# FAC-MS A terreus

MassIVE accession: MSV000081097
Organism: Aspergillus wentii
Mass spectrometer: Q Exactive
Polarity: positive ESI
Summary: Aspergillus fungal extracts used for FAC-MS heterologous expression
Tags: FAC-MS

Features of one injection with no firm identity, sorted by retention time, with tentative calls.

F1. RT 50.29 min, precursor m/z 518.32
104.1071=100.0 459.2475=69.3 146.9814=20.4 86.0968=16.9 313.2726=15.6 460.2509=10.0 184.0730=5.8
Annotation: Fragments with one fitting formula: 104.1071 C5H14NO+, 86.0968 C5H12N+.

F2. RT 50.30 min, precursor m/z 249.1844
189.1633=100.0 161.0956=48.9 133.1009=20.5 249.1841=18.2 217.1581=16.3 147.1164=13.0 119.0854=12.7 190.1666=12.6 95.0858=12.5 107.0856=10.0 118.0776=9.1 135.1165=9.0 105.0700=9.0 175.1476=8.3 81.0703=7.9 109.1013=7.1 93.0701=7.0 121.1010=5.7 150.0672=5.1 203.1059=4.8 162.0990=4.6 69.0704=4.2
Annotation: Fragments with one fitting formula: 161.0956 C11H13O+, 147.1164 C11H15+, 135.1165 C10H15+, 133.1009 C10H13+, 119.0854 C9H11+, 109.1013 C8H13+, 107.0856 C8H11+, 105.0700 C8H9+, 95.0858 C7H11+, 93.0701 C7H9+.

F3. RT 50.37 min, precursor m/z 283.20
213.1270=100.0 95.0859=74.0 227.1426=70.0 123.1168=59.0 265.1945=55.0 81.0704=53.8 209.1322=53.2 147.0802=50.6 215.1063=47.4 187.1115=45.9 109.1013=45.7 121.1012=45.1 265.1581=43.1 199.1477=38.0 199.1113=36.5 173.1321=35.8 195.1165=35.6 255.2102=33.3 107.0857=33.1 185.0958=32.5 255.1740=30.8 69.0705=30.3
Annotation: Fragments with one fitting formula: 123.1168 C9H15+, 109.1013 C8H13+, 107.0857 C8H11+, 95.0859 C7H11+.

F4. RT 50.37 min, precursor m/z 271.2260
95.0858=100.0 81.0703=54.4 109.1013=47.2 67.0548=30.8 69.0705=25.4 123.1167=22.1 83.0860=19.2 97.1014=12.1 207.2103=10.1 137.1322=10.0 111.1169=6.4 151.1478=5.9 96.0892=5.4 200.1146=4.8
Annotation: Fragments with one fitting formula: 151.1478 C11H19+, 137.1322 C10H17+, 123.1167 C9H15+, 111.1169 C8H15+, 109.1013 C8H13+, 97.1014 C7H13+, 95.0858 C7H11+.

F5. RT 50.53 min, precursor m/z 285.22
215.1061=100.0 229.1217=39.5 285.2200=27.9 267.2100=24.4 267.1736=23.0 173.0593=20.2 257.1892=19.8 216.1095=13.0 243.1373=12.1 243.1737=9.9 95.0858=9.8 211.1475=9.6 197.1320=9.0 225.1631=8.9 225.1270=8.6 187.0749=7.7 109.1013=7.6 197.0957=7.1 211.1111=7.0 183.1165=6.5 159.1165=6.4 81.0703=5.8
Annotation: Fragments with one fitting formula: 159.1165 C12H15+, 109.1013 C8H13+, 95.0858 C7H11+.

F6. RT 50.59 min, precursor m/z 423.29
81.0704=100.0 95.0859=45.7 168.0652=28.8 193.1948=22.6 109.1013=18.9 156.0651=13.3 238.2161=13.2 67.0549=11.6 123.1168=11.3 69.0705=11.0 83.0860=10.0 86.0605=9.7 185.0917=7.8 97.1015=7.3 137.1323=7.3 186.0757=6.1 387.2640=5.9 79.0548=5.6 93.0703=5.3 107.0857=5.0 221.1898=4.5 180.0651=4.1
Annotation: Fragments with one fitting formula: 168.0652 C8H10NO3+, 156.0651 C7H10NO3+, 137.1323 C10H17+, 123.1168 C9H15+, 109.1013 C8H13+, 107.0857 C8H11+, 97.1015 C7H13+, 95.0859 C7H11+.

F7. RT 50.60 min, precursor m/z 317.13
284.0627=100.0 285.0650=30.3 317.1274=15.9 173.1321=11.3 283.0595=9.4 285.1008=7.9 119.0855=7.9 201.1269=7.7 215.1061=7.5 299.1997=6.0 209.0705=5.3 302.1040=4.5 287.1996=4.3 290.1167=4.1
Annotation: Fragments with one fitting formula: 173.1321 C13H17+, 119.0855 C9H11+.

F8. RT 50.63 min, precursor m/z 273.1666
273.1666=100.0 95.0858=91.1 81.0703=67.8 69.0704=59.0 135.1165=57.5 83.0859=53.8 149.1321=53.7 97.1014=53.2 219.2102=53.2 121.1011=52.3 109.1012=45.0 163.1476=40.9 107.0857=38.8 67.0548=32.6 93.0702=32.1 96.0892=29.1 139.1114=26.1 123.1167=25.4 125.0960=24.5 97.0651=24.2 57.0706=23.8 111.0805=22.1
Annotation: Fragments with one fitting formula: 163.1476 C12H19+, 149.1321 C11H17+, 135.1165 C10H15+, 123.1167 C9H15+, 109.1012 C8H13+, 107.0857 C8H11+, 97.1014 C7H13+, 95.0858 C7H11+, 93.0702 C7H9+.
